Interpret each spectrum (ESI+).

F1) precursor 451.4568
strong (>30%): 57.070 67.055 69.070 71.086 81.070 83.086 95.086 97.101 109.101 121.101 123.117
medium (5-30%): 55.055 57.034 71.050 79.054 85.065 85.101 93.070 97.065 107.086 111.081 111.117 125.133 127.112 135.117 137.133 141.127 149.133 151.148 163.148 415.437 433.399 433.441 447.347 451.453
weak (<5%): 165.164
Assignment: Low-mass fragments fit 163.148 C12H19+, 151.148 C11H19+, 149.133 C11H17+, 137.133 C10H17+, 125.133 C9H17+, 123.117 C9H15+, 111.117 C8H15+, 109.101 C8H13+, 107.086 C8H11+, 97.101 C7H13+, 97.065 C6H9O+, 95.086 C7H11+, 93.070 C7H9+, 85.101 C6H13+, 85.065 C5H9O+, 83.086 C6H11+, 81.070 C6H9+, 79.054 C6H7+, 71.086 C5H11+, 71.050 C4H7O+, 69.070 C5H9+, 67.055 C5H7+, 57.070 C4H9+, 57.034 C3H5O+, 55.055 C4H7+. Observed at 386 s.

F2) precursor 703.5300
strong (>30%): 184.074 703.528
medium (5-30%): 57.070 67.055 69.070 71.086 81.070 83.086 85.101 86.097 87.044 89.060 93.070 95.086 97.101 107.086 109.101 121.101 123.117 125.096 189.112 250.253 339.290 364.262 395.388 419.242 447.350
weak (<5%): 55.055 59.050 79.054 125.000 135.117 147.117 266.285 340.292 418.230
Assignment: Low-mass fragments fit 123.117 C9H15+, 109.101 C8H13+, 107.086 C8H11+, 97.101 C7H13+, 95.086 C7H11+, 93.070 C7H9+, 89.060 C4H9O2+, 87.044 C4H7O2+, 86.097 C5H12N+, 85.101 C6H13+, 83.086 C6H11+, 81.070 C6H9+, 71.086 C5H11+, 69.070 C5H9+, 67.055 C5H7+, 57.070 C4H9+. Observed at 383 s.

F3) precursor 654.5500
strong (>30%): 59.050 [C3H7O+] 89.060 103.075 [C5H11O2+] 147.102 [C7H15O3+]
medium (5-30%): 57.070 [C4H9+] 71.086 [C5H11+] 83.086 [C6H11+] 85.101 [C6H13+] 87.044 [C4H7O2+] 131.071 [C6H11O3+] 133.086 229.217 [C14H29O2+]
weak (<5%): 69.070 73.065 [C4H9O+] 81.070 [C6H9+] 95.086 [C7H11+] 97.101 [C7H13+] 99.044 99.117 107.086 117.091 121.086 133.101 141.164 151.112 163.098 165.091 165.113 177.113 183.102 [C10H15O3+] 185.190 209.139 273.243 395.367 447.346 654.559 [precursor]
Assignment: [M+NH4]+ of C35H72O9; a weak lead is CCCCCCCCCCCCCCCCCCOCCOCCOCCOCCOCCOCCOCCOCCOC or something close to it. Estimated probability 0.52. Observed at 385 s.
Chance of each structure for C35H72O9 [M+NH4]+: CCCCCCCCCCCCCCCCCCOCCOCCOCCOCCOCCOCCOCCOCCOC: 0.38; none of these: 0.62

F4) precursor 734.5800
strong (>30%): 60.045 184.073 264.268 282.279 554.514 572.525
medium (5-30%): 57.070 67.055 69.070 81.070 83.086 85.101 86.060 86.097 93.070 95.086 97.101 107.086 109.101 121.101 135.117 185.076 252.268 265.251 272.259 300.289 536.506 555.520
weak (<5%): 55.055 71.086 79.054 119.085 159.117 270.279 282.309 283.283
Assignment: Losses from the precursor: C6H10O5 to 572.525, C6H12O6 to 554.514. Low-mass fragments fit 109.101 C8H13+, 107.086 C8H11+, 97.101 C7H13+, 95.086 C7H11+, 93.070 C7H9+, 86.097 C5H12N+, 86.060 C4H8NO+, 85.101 C6H13+, 83.086 C6H11+, 81.070 C6H9+, 69.070 C5H9+, 67.055 C5H7+, 60.045 C2H6NO+, 57.070 C4H9+. Ranked ion formulas (unconfirmed): C40H80NO10+, score 0.45; C39H81N3O7P+, score 0.16. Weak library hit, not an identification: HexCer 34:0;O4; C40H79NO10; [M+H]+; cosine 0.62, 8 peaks. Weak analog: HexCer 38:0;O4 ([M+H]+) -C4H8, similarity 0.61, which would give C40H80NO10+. Observed at 384 s.

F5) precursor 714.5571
strong (>30%): 262.253 [C18H32N+]
medium (5-30%): 67.055 [C5H7+] 81.070 [C6H9+] 93.070 [C7H9+] 94.065 [C6H8N+] 95.086 [C7H11+] 97.101 [C7H13+] 107.086 [C8H11+] 109.101 [C8H13+] 119.086 [C9H11+] 121.101 133.101 135.117 250.253 [C17H32N+] 263.258 280.264 [C18H34NO+] 516.478 [C34H62NO2+] 534.489 [C34H64NO3+] 714.553 [precursor]
weak (<5%): 57.070 [C4H9+] 69.070 [C5H9+] 71.086 [C5H11+] 79.055 83.086 [C6H11+] 85.101 91.054 105.070 123.117 [C9H15+] 125.096 [C8H13O+] 147.117 [C11H15+] 149.096 149.133 245.226 [C18H29+] 272.259 [C16H34NO2+] 447.347 573.484
Assignment: A weak lead: HexCer 34:2;O3, C40H75NO9, [M+H]+. Estimated probability 0.61. Observed at 381 s.

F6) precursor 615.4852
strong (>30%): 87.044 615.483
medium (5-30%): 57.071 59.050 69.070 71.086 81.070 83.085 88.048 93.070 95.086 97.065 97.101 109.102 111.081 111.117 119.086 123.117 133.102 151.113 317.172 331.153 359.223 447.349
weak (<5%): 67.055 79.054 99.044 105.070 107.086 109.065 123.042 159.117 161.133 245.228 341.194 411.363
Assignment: Low-mass fragments fit 159.117 C12H15+, 151.113 C10H15O+, 123.117 C9H15+, 119.086 C9H11+, 111.117 C8H15+, 111.081 C7H11O+, 109.102 C8H13+, 107.086 C8H11+, 97.101 C7H13+, 97.065 C6H9O+, 95.086 C7H11+, 93.070 C7H9+, 87.044 C4H7O2+, 83.085 C6H11+, 81.070 C6H9+, 71.086 C5H11+, 69.070 C5H9+, 59.050 C3H7O+, 57.071 C4H9+. Ranked ion formulas (unconfirmed): C35H67O8+, score 0.37; C36H63N4O4+, score 0.14. Observed at 388 s.

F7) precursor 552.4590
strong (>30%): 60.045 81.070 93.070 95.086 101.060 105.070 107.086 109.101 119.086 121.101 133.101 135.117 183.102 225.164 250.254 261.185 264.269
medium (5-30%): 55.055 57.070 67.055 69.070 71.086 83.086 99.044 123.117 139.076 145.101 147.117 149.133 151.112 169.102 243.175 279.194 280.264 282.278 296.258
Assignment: Low-mass fragments fit 169.102 C13H13+, 151.112 C10H15O+, 149.133 C11H17+, 147.117 C11H15+, 145.101 C11H13+, 123.117 C9H15+, 119.086 C9H11+, 109.101 C8H13+, 107.086 C8H11+, 105.070 C8H9+, 99.044 C5H7O2+, 95.086 C7H11+, 93.070 C7H9+, 83.086 C6H11+, 81.070 C6H9+, 71.086 C5H11+, 69.070 C5H9+, 67.055 C5H7+, 60.045 C2H6NO+, 57.070 C4H9+, 55.055 C4H7+. Observed at 382 s.

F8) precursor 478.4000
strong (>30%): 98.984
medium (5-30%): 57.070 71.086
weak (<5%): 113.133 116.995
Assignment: Low-mass fragments fit 71.086 C5H11+, 57.070 C4H9+. Observed at 386 s.

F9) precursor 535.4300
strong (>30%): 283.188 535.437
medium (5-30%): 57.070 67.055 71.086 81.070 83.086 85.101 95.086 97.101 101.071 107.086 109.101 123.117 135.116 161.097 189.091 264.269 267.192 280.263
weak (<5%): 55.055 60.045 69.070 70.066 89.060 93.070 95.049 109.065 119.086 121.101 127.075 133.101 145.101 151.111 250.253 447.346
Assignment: Low-mass fragments fit 145.101 C11H13+, 123.117 C9H15+, 109.101 C8H13+, 107.086 C8H11+, 101.071 C4H9N2O+, 97.101 C7H13+, 95.086 C7H11+, 95.049 C6H7O+, 89.060 C4H9O2+, 85.101 C6H13+, 83.086 C6H11+, 81.070 C6H9+, 71.086 C5H11+, 69.070 C5H9+, 67.055 C5H7+, 57.070 C4H9+. Ranked ion formulas (unconfirmed): C28H59N2O7+, score 0.15. Observed at 384 s.

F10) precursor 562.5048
strong (>30%): 255.232 [C16H31O2+] 283.263 [C18H35O2+]
medium (5-30%): 57.070 [C4H9+] 71.086 [C5H11+] 81.070 [C6H9+] 85.101 [C6H13+] 87.044 [C4H7O2+] 89.060 95.086 [C7H11+] 121.101 135.117 151.096 [C6H15O4+] 237.221 [C16H29O+] 256.235 265.252 [C18H33O+]
weak (<5%): 67.055 69.070 [C5H9+] 83.086 93.070 97.101 [C7H13+] 107.085 109.101 [C8H13+] 123.117 133.086 269.248 281.248 284.266 291.253 447.349
Assignment: Best ion formula, uncertain: C32H68NO6+. Estimated probability 0.59. Observed at 389 s.

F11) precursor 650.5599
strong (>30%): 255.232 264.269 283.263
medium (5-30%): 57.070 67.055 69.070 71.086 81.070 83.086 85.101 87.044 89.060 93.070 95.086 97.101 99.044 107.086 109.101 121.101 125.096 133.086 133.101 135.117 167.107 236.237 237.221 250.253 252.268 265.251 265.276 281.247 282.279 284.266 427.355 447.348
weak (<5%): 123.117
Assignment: Low-mass fragments fit 109.101 C8H13+, 107.086 C8H11+, 97.101 C7H13+, 95.086 C7H11+, 93.070 C7H9+, 89.060 C4H9O2+, 87.044 C4H7O2+, 85.101 C6H13+, 83.086 C6H11+, 81.070 C6H9+, 71.086 C5H11+, 69.070 C5H9+, 67.055 C5H7+, 57.070 C4H9+. Observed at 386 s.

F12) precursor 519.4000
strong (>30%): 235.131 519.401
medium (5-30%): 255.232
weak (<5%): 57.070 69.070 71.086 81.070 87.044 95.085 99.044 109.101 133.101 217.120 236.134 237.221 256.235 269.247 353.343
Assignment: Low-mass fragments fit 95.085 C7H11+, 87.044 C4H7O2+, 81.070 C6H9+. Observed at 388 s.

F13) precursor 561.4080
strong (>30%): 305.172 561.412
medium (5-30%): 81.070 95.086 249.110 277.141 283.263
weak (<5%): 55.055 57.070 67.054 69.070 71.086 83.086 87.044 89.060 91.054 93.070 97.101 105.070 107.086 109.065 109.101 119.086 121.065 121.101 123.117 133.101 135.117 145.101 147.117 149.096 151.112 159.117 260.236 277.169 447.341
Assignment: Low-mass fragments fit 123.117 C9H15+, 119.086 C9H11+, 109.101 C8H13+, 97.101 C7H13+, 95.086 C7H11+, 89.060 C4H9O2+, 83.086 C6H11+, 81.070 C6H9+, 69.070 C5H9+, 67.054 C5H7+, 57.070 C4H9+. Observed at 383 s.

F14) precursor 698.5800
strong (>30%): 59.050 [C3H7O+] 85.101 [C6H13+] 89.060 103.075 [C5H11O2+] 147.102 [C7H15O3+]
medium (5-30%): 57.070 [C4H9+] 71.086 [C5H11+] 73.065 [C4H9O+] 83.086 [C6H11+] 87.044 [C4H7O2+] 117.091 [C6H13O2+] 131.070 [C6H11O3+] 133.086 229.217 [C14H29O2+] 262.253 [C18H32N+] 447.345
weak (<5%): 60.045 69.070 81.070 93.070 95.086 [C7H11+] 97.101 99.117 109.101 119.086 121.086 121.101 141.163 [C10H21+] 149.096 165.113 175.096 177.112 185.191 [C12H25O+] 263.257 273.242 282.279
Assignment: Best ion formula, uncertain: C37H80NO10+. Estimated probability 0.67. Observed at 381 s.
Chance of each structure for C37H76O10 [M+NH4]+: CCCCCCCCCCCCCCCCCCOCCOCCOCCOCCOCCOCCOCCOCCOCCOC: 0.38; none of these: 0.62

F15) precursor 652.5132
strong (>30%): 151.112 [C10H15O+] 153.091 [C9H13O2+] 209.117 [C12H17O3+] 361.238
medium (5-30%): 81.070 [C6H9+] 93.070 [C7H9+] 95.086 [C7H11+] 99.044 [C5H7O2+] 107.085 [C8H11+] 109.065 [C7H9O+] 109.101 [C8H13+] 111.080 [C7H11O+] 119.086 [C9H11+] 121.101 123.081 [C8H11O+] 125.060 [C7H9O2+] 125.096 [C8H13O+] 133.101 135.117 139.076 [C8H11O2+] 141.091 [C8H13O2+] 145.101 [C11H13+] 149.096 [C10H13O+] 163.112 [C11H15O+] 165.091 [C10H13O2+] 167.107 [C10H15O2+] 183.102 [C10H15O3+] 223.133 [C13H19O3+] 249.149 [C15H21O3+] 264.269 [C18H34N+] 265.271 267.159 [C15H23O4+] 279.159 [C16H23O4+] 297.169 [C16H25O5+] 343.227 [C22H31O3+] 379.249 [C22H35O5+]
Assignment: Best ion formula, uncertain: C38H70NO7+. Estimated probability 0.72. Observed at 388 s.

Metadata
Species: Homo sapiens
Instrument: Q Exactive
Preparation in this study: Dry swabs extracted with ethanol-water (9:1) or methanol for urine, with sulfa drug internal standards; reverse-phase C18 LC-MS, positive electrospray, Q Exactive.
Sample: clinical group: healthy; material: oral cavity; method: C18 positive ESI, Q Exactive; extract: ethanol-water (9:1)
Project: Amerindians UrbanizationGradient
Keywords: feces, urine, skin, urban
